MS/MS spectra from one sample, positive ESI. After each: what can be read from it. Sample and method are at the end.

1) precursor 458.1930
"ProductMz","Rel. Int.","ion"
"317.113","1000","C16H17N2O5+"
"458.191","893","precursor"
"299.104","790","C16H15N2O4+"
"321.106","338",""
"138.092","326","C8H12NO+"
"300.106","289",""
"133.087","260",""
"89.060","178","C4H9O2+"
"286.074","161",""
"304.082","148","C15H14NO6+"
"318.113","111","C20H16NO3+"
"225.105","102",""
"177.121","98",""
"168.061","89","C3H10N3O5+"
"281.095","76",""
"449.223","68",""
"239.085","67","C19H11+"
"301.086","67","C20H13O3+"
"272.107","66",""
"135.021","64",""
"344.820","63",""
"282.073","60","C11H12N3O6+"
"322.108","60",""
"451.240","55",""
"449.728","54",""
"209.107","50","C14H13N2+"
"404.209","46",""
"200.092","45","C9H14NO4+"
"418.146","45",""
"437.243","45",""
"306.149","44","C20H20NO2+"
"117.056","43",""
"153.031","43",""
"305.087","43",""
"340.846","43",""
"433.051","41",""
Interpretation: Best ion formula, uncertain: C23H28N3O7+. This scan alone may not settle the call. Eluted at 2.9 min.

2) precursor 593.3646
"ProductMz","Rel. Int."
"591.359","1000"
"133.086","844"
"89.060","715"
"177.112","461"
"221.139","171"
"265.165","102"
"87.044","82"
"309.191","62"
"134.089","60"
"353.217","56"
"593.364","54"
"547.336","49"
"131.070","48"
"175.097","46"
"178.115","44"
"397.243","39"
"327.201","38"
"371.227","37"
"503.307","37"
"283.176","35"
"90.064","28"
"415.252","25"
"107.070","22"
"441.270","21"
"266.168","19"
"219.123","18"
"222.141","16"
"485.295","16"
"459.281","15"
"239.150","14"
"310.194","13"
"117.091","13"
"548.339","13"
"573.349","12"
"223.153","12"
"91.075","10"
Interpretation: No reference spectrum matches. No formula scored well. Small ions: 89.060 C4H9O2+, 87.044 C4H7O2+. Eluted at 2.9 min.

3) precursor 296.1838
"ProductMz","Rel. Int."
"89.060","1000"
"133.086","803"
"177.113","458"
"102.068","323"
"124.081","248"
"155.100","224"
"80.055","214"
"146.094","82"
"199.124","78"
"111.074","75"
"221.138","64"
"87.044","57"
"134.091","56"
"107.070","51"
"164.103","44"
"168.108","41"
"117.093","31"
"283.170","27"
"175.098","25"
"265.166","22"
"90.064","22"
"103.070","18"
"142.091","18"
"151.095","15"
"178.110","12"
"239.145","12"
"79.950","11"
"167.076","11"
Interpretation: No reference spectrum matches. No formula scored well. Small ions: 107.070 C4H11O3+, 89.060 C4H9O2+, 87.044 C4H7O2+. Eluted at 2.9 min.

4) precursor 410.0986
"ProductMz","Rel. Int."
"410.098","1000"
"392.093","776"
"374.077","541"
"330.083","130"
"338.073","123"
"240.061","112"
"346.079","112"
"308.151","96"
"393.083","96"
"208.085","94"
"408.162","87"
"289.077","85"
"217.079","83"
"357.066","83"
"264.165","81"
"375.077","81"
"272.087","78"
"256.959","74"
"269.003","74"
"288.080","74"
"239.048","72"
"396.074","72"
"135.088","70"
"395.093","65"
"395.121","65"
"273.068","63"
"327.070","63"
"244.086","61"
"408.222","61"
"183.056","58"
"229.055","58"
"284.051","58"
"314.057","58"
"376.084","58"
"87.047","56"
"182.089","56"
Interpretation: Composition C20H16N3O7+; not identified further. This scan alone may not settle the call. Eluted at 2.9 min.

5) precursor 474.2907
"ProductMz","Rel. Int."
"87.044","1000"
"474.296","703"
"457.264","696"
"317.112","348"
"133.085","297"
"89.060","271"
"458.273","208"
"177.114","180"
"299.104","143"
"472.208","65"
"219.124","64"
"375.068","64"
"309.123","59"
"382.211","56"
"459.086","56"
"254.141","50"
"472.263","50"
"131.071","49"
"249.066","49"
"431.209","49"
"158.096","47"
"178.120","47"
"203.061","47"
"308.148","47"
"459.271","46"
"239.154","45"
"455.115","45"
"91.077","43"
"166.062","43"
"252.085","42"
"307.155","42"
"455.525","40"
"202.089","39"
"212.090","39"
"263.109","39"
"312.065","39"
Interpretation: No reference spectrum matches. No formula scored well. Precursor loses NH3 to 457.264. Small ions: 89.060 C4H9O2+, 87.044 C4H7O2+. Eluted at 2.9 min.

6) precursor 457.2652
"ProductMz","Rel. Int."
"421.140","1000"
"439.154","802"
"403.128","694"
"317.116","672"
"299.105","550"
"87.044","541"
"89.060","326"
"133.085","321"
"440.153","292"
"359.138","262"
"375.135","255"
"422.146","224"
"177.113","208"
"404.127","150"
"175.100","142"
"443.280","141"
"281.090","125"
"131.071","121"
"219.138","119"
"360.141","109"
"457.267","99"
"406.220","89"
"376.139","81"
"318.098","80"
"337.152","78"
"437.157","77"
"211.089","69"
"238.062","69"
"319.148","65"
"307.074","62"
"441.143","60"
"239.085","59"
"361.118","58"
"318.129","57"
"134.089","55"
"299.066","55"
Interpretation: Best ion formula, uncertain: C20H41O11+. This scan alone may not settle the call. Some main peaks are unassigned, so the spectrum may be mixed. Eluted at 2.9 min.

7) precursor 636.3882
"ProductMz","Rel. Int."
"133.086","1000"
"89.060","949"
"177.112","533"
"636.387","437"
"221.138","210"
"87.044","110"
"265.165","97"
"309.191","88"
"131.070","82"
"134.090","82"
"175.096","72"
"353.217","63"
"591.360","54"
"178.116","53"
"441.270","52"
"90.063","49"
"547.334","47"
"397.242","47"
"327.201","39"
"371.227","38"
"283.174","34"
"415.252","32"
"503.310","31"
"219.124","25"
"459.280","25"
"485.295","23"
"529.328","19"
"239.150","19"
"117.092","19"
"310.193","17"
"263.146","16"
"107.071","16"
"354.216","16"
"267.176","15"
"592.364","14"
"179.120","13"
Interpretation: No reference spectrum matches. No formula scored well. Small ions: 89.060 C4H9O2+, 87.044 C4H7O2+. Eluted at 3.0 min.

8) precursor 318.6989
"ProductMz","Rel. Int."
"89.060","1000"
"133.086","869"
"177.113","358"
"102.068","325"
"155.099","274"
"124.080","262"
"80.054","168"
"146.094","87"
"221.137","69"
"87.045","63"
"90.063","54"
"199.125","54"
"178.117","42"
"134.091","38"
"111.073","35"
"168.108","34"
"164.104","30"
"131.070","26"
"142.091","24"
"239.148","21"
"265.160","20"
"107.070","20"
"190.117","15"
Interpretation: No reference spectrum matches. No formula scored well. Small ions: 89.060 C4H9O2+. Eluted at 3.0 min.

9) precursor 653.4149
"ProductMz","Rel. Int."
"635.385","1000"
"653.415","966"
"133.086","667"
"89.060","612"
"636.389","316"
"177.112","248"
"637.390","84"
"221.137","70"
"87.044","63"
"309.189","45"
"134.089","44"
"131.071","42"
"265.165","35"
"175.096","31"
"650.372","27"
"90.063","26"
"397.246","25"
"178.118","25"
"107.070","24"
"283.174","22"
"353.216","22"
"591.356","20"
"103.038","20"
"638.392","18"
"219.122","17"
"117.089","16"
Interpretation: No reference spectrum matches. No formula scored well. Small ions: 89.060 C4H9O2+, 87.044 C4H7O2+. Eluted at 3.0 min.

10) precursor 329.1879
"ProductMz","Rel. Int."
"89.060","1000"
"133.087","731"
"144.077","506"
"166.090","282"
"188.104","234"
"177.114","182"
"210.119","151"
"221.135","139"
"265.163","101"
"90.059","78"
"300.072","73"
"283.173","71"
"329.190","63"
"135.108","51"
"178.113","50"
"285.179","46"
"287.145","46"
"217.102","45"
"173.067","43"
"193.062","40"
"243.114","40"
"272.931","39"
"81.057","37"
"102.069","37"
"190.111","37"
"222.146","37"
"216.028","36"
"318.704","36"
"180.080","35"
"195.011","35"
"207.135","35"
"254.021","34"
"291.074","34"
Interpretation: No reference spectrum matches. No formula scored well. Small ions: 89.060 C4H9O2+. Eluted at 3.0 min.

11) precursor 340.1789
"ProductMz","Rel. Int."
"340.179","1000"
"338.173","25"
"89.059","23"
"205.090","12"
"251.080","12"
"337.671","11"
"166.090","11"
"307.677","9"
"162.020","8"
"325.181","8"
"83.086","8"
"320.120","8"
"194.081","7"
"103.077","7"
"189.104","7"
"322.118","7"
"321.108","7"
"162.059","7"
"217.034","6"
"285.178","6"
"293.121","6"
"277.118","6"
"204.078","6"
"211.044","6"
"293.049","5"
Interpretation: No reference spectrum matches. No formula scored well. Small ions: 89.059 C4H9O2+, 83.086 C6H11+. Eluted at 3.0 min.

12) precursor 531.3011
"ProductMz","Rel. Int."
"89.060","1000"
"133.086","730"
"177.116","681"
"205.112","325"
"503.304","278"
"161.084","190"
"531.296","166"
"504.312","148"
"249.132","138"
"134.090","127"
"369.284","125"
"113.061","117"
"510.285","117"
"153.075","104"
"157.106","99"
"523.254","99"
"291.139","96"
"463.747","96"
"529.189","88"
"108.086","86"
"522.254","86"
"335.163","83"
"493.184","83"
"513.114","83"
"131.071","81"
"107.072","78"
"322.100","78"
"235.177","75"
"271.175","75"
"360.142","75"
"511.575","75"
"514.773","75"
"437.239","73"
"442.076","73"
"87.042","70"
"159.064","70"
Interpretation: Ion C23H47O13+, likely [M+H]+ of C23H46O13; structure open. Eluted at 3.0 min.

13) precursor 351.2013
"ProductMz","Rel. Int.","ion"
"89.060","1000","C4H9O2+"
"133.086","503",""
"144.078","434",""
"166.091","397",""
"177.112","285",""
"188.103","267",""
"351.199","97","precursor"
"210.120","94",""
"232.133","85",""
"283.175","70","C12H27O7+ (loss of C4H4O)"
"90.063","62",""
"134.092","54",""
"102.070","47",""
"221.137","35",""
"243.155","33",""
"217.103","33",""
"265.162","32",""
"80.054","31",""
"331.075","31",""
"107.070","31",""
"155.100","28",""
"87.043","27",""
"349.079","26",""
"287.152","24",""
"349.180","24",""
"199.128","23",""
"173.079","22",""
"250.158","22",""
"175.096","21",""
"202.110","18",""
"309.194","18",""
Interpretation: Best ion formula, uncertain: C16H31O8+. This ion alone may not settle the call. Eluted at 3.0 min.

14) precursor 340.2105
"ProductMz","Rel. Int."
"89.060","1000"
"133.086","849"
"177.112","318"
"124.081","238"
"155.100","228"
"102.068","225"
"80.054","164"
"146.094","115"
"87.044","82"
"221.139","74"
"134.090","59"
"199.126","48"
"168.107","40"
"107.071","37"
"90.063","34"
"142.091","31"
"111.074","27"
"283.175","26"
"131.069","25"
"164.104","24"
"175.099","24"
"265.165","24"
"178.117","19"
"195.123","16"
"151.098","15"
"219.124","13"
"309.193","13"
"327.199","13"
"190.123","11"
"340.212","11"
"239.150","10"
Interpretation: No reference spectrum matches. Candidate ion formulas, none certain: C18H30NO5+ 0.10. Small ions: 89.060 C4H9O2+, 87.044 C4H7O2+. Eluted at 3.0 min.

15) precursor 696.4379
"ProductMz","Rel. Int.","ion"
"696.438","1000","precursor"
"133.086","233",""
"679.412","231","C30H63O16+ (loss of NH3)"
"89.060","190","C4H9O2+ (*CCOCCO)"
"177.112","89",""
"680.414","85",""
"221.140","23",""
"87.044","22","C4H7O2+"
"131.070","21","C6H11O3+"
"681.417","17",""
"693.391","14",""
"134.089","10",""
"90.063","10",""
"178.114","9",""
"309.198","8",""
"353.225","8",""
"107.071","8",""
"265.165","8",""
"694.406","8",""
"441.270","8",""
"175.096","7",""
"371.229","7",""
"222.141","6",""
"635.380","6",""
"327.203","6",""
"679.308","5",""
Interpretation: Likely HO-PEG15-OH, OCCOCCOCCOCCOCCOCCOCCOCCOCCOCCOCCOCCOCCOCCOCCO (C30H62O16, [M+NH4]+). Likely class: Organooxygen compounds. Eluted at 3.0 min.
Structure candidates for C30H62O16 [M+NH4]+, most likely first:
HO-PEG15-OH, OCCOCCOCCOCCOCCOCCOCCOCCOCCOCCOCCOCCOCCOCCOCCO 0.76
none of these 0.24

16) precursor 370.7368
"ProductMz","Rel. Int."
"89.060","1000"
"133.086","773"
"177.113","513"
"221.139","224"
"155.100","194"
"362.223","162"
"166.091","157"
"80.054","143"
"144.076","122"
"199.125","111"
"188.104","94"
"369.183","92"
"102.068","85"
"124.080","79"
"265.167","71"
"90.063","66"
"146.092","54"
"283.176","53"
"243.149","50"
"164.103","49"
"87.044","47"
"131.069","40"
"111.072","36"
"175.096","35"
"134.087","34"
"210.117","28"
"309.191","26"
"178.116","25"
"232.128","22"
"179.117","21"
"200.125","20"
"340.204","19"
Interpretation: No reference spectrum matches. No formula scored well. Small ions: 146.092 C5H12N3O2+, 144.076 C5H10N3O2+, 89.060 C4H9O2+. Eluted at 3.1 min.

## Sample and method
Organism or sample type: Homo sapiens
Instrument: maXis impact HD
This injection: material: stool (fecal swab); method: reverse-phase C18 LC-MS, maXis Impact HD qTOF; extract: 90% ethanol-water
Project: American Gut Phase 1 - Metabolomics
MassIVE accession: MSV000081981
